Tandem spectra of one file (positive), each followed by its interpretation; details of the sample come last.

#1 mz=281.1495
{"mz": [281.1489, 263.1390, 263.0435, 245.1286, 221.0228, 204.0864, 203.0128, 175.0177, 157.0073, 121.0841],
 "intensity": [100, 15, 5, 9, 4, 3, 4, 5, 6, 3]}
Mass differences fit H2O to 263.1390, 2 H2O to 245.1286. Tentative composition C14H21N2O4+. This spectrum alone may not be enough to confirm it. Elutes at 78 s.

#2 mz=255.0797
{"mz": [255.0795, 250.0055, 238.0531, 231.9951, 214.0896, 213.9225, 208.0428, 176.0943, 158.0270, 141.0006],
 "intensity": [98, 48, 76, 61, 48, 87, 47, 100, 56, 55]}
Mass differences fit NH3 to 238.0531. Fragments: 238.0531 C11H12NO3S+, 158.0270 C6H8NO2S+, 141.0006 C6H5O2S+. Tentative composition C11H15N2O3S+. (p = 0.79). Elutes at 75 s.

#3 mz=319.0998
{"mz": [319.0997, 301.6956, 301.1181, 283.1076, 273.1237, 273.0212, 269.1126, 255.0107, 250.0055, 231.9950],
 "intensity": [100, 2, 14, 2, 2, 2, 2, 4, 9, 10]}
Likely metal adduct ion. (p = 0.56). Elutes at 100 s.

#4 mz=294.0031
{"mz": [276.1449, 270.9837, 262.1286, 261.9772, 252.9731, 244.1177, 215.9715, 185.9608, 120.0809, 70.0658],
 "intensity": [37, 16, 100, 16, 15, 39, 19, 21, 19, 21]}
Likely inorganic or metal-containing ion. A better scan would help confirm this. (p = 0.78). Elutes at 73 s.

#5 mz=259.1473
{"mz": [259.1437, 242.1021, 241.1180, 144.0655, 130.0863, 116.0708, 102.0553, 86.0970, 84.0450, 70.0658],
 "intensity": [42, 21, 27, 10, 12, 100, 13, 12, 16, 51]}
Low-mass fragments fit 130.0863 C6H12NO2+, 116.0708 C5H10NO2+, 102.0553 C4H8NO2+, 86.0970 C5H12N+, 84.0450 C4H6NO+, 70.0658 C4H8N+. Possible markers: 84.0450 (glutamate or glutamine fragment), 70.0658 (proline immonium). Ranked ion formulas (unconfirmed): C12H23N2O2S+ (score 0.51, explains 65%). Elutes at 73 s.

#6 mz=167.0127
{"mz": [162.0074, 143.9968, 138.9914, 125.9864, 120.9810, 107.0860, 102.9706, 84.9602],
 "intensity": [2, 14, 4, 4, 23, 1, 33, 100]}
Likely inorganic or metal-containing ion. (p = 0.80). Elutes at 87 s.

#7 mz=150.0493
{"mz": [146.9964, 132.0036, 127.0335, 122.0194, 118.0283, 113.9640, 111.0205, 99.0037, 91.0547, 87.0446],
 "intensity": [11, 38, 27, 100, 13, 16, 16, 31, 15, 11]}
Mass differences fit C2H4 to 122.0194. Low-mass fragments fit 91.0547 C7H7+. Elutes at 81 s.

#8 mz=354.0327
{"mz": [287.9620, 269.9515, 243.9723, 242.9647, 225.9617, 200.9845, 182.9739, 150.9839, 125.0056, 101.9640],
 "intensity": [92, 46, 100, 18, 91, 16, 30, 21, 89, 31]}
Likely inorganic or metal-containing ion. (p = 0.80). Elutes at 70 s.

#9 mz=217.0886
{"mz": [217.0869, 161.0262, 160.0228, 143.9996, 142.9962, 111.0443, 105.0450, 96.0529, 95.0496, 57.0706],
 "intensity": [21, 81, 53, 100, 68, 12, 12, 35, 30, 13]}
Likely magnesium adduct ion: MgC4H16N3O4Na+. (p = 0.55). Elutes at 92 s.

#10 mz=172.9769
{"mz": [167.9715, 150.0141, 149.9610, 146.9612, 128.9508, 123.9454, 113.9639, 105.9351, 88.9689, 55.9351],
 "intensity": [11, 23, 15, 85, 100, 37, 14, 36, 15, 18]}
Likely inorganic or metal-containing ion. (p = 0.80). Elutes at 69 s.

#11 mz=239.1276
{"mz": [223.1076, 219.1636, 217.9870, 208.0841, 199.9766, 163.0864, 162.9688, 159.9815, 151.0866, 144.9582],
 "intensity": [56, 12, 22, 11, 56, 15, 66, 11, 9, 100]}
Likely calcium adduct ion: CaC8H22N3ONa+. (p = 0.58). Elutes at 85 s.

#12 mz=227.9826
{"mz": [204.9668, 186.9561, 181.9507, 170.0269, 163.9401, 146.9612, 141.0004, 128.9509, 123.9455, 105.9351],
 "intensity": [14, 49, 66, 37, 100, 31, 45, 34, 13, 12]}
Likely inorganic or metal-containing ion. (p = 0.80). Elutes at 75 s.

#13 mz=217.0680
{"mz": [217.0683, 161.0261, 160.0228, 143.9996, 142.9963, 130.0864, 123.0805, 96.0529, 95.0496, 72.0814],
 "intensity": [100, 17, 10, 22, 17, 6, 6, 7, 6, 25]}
No annotation. Elutes at 72 s.

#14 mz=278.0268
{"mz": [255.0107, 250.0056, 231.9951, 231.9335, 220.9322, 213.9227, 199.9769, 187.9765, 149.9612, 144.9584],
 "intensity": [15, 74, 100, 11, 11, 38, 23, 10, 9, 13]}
Likely inorganic or metal-containing ion. (p = 0.80). Elutes at 79 s.

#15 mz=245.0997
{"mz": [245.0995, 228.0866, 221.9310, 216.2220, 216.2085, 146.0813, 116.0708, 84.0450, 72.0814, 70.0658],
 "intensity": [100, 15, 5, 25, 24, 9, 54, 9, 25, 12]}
Low-mass fragments fit 116.0708 C5H10NO2+, 84.0450 C4H6NO+, 72.0814 C4H10N+. Possible markers: 84.0450 (glutamate or glutamine fragment). Elutes at 76 s.

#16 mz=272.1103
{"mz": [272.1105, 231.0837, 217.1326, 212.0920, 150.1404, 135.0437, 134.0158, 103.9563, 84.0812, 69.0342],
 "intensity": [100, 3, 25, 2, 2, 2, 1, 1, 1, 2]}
The ion is C10H19NNaO6+. Another ion of the same compound would help confirm this. Elutes at 79 s.

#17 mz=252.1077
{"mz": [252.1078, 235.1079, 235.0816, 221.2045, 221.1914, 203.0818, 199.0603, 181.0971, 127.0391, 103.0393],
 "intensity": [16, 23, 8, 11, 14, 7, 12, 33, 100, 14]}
Tentative composition C9H18NO7+. Another ion of the same compound would help confirm this. (p = 0.90). Elutes at 91 s.

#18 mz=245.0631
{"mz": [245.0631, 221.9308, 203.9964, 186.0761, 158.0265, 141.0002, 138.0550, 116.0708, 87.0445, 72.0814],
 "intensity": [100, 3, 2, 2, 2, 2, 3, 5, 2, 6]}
Low-mass fragments fit 138.0550 C7H8NO2+, 87.0445 C4H7O2+. Elutes at 84 s.

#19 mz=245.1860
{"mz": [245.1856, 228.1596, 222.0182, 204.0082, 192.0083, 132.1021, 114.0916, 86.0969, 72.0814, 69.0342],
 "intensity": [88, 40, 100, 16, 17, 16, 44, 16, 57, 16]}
Mass differences fit NH3 to 228.1596. Assigned ions: 228.1596 C12H22NO3+, 114.0916 C6H12NO+, 72.0814 C4H10N+. Likely formula C12H24N2O3 ([M+H]+, ion C12H25N2O3+). (p = 0.72). Elutes at 98 s.

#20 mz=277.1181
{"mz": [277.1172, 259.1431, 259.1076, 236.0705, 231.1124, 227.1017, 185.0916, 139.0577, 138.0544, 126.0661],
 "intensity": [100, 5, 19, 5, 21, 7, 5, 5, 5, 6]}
Mass differences fit H2O to 259.1076, CH2O2 to 231.1124. Fragments: 259.1076 C14H15N2O3+, 231.1124 C13H15N2O2+, 185.0916 C8H13N2O3+, 138.0544 C7H8NO2+. Likely formula C14H16N2O4 ([M+H]+, ion C14H17N2O4+). (p = 0.82). Elutes at 100 s.
Ranked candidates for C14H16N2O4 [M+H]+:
- O=C(O)CCC1NC(=O)N(CCc2ccccc2)C1=O, p=0.15
- not listed, p=0.85

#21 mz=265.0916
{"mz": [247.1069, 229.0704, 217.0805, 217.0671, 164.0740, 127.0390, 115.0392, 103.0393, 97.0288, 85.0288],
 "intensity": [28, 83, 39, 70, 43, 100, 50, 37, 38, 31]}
Mass differences fit 2 H2O to 229.0704, C6H10O5 to 103.0393, C6H12O6 to 85.0288. Low-mass fragments fit 127.0390 C6H7O3+, 115.0392 C5H7O3+, 103.0393 C4H7O3+, 97.0288 C5H5O2+, 85.0288 C4H5O2+. Elutes at 101 s.

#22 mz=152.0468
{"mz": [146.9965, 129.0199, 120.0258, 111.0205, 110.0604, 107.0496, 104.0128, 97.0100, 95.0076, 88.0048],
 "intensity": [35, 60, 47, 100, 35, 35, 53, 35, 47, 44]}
Low-mass fragments fit 107.0496 C7H7O+. Elutes at 79 s.

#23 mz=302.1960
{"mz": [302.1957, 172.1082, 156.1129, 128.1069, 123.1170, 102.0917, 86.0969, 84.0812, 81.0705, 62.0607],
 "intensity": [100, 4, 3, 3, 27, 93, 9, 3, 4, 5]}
Assigned ions: 123.1170 C9H15+, 102.0917 C5H12NO+, 86.0969 C5H12N+, 62.0607 C2H8NO+. Tentatively CC1(C)CC(OC(=O)CCC(=O)O)CC(C)(C)N1CCO (C15H27NO5, [M+H]+). (p = 0.63). Elutes at 95 s.
Ranked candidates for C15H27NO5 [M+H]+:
- CC1(C)CC(OC(=O)CCC(=O)O)CC(C)(C)N1CCO, p=0.63
- CC1(C)CC(O)CC(C)(C)N1CCOC(=O)CCC(=O)O, p=0.05
- CCON1C(C)(C)CC(OC(=O)CCC(=O)O)CC1(C)C, p=0.04
- CC(O)N1C(C)(C)CC(OC(=O)CCC(=O)O)CC1(C)C, p=0.03
- not listed, p=0.25

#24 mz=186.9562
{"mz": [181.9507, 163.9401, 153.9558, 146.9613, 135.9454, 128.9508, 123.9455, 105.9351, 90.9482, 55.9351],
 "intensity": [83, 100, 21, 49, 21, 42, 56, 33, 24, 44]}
Likely inorganic or metal-containing ion. (p = 0.80). Elutes at 97 s.

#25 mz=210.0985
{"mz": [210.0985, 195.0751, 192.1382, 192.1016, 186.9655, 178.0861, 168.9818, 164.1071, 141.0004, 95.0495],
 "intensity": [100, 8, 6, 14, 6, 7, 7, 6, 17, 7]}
Tentative composition C8H12N5O2+. This spectrum alone may not be enough to confirm it. Elutes at 76 s.

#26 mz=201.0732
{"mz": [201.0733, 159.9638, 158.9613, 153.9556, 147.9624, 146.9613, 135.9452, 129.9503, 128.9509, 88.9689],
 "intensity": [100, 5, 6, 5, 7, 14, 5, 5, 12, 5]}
Likely inorganic or metal-containing ion. (p = 0.80). Elutes at 85 s.

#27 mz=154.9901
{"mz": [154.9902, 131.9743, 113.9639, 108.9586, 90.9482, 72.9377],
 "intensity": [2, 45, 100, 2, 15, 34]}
Likely inorganic or metal-containing ion. (p = 0.80). Elutes at 86 s.

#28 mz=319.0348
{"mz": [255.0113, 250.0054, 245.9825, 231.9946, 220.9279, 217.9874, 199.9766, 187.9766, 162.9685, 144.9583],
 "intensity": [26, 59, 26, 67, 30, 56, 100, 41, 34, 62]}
No confident match or formula. Elutes at 98 s.

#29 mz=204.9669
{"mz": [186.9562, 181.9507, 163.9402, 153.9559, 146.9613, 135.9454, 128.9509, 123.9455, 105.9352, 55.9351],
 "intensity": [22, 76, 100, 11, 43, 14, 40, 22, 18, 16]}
Likely inorganic or metal-containing ion. (p = 0.80). Elutes at 88 s.

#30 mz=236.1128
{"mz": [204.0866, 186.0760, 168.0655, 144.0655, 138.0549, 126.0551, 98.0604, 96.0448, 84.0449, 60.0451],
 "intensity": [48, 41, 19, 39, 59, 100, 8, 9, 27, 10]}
Mass differences fit CH4O to 204.0866. Likely Methyl 2-acetamido-2-deoxy-glucopyranoside, COC1OC(CO)C(O)C(O)C1NC(C)=O or a close isomer (C9H17NO6, [M+H]+). Likely class: Organooxygen compounds. (p = 0.77). Elutes at 73 s.

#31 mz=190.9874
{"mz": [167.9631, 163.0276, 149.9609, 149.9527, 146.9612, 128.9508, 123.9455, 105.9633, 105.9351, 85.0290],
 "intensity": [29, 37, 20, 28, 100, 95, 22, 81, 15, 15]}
Likely inorganic or metal-containing ion. (p = 0.80). Elutes at 73 s.

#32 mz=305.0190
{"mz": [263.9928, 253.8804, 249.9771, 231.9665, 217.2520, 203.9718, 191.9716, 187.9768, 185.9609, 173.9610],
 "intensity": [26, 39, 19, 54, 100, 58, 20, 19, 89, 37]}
Likely inorganic or metal-containing ion. (p = 0.80). Elutes at 79 s.

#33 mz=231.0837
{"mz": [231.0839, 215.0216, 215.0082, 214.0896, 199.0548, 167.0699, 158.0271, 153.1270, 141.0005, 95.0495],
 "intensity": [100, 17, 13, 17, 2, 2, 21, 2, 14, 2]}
Tentative composition C8H16NaO6+. This spectrum alone may not be enough to confirm it. Elutes at 88 s.

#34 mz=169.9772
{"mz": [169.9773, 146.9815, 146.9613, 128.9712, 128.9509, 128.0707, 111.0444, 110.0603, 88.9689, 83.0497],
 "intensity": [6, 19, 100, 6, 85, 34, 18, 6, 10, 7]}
Likely inorganic or metal-containing ion. (p = 0.80). Elutes at 92 s.

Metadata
Study organism: Synechococcus and Environmental
Mass spectrometer: Q-Exactive HF
Preparation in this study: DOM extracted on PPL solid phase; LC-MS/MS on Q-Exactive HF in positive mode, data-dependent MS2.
Method: Q-Exactive HF, positive mode, MS2
Project: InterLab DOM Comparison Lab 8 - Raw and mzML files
